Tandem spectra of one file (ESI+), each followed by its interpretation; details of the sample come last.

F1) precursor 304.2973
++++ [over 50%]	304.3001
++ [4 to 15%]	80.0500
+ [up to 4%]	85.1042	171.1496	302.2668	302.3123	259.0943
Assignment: Low-mass fragments fit 80.0500 C5H6N+. No confident formula. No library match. It comes off at 7.6 min.

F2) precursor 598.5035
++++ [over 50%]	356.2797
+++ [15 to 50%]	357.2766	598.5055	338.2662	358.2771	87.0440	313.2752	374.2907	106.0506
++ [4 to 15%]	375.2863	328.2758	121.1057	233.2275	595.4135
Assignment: Tentative composition C35H68NO6+. (p = 0.57). It comes off at 9.5 min.
Assigned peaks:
m/z 87.0440 C4H7O2+
m/z 233.2275 C17H29+
m/z 328.2758 C23H36O+•
m/z 356.2797 C20H38NO4+
m/z 374.2907 C20H40NO5+
m/z 598.5055 C35H68NO6+ (precursor)

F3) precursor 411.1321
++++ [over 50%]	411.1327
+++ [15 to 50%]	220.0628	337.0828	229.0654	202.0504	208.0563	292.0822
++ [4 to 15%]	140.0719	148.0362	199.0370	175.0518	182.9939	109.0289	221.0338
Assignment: Low-mass fragments fit 109.0289 C6H5O2+. No confident formula. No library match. It comes off at 0.7 min.

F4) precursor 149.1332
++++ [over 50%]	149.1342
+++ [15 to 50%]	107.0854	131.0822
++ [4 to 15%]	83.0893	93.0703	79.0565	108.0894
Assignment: Precursor loses C3H6 to 107.0854, C4H8 to 93.0703. Low-mass fragments fit 107.0854 C8H11+, 93.0703 C7H9+. No confident formula. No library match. It comes off at 5.2 min.

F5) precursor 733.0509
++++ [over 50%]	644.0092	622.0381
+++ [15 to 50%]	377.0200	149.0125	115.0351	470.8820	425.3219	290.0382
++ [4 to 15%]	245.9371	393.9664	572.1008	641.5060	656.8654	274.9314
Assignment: No confident formula. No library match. It comes off at 1.7 min.

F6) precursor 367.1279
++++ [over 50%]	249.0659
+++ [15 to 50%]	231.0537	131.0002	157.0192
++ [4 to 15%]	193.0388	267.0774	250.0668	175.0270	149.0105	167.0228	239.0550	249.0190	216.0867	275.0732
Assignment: No confident formula. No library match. It comes off at 0.6 min.

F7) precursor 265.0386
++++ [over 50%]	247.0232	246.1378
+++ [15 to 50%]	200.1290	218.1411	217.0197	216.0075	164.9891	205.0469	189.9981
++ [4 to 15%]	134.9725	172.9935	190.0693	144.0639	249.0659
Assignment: No confident formula. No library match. It comes off at 0.6 min.

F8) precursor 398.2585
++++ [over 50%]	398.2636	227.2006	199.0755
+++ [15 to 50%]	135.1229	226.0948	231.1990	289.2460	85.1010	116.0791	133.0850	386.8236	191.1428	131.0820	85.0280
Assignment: Low-mass fragments fit 131.0820 C5H11N2O2+, 85.1010 C6H13+, 85.0280 C4H5O2+. No confident formula. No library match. It comes off at 7.2 min.

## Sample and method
Organism: Homo sapiens
Mass spectrometer: maXis impact HD
Sample metadata: extract: 90% ethanol-water; material: stool (fecal swab); method: reverse-phase C18 LC-MS, maXis Impact HD qTOF
Title: American Gut Phase 1 - Metabolomics
Keywords: human, stool, fecal, metabolome
Accession: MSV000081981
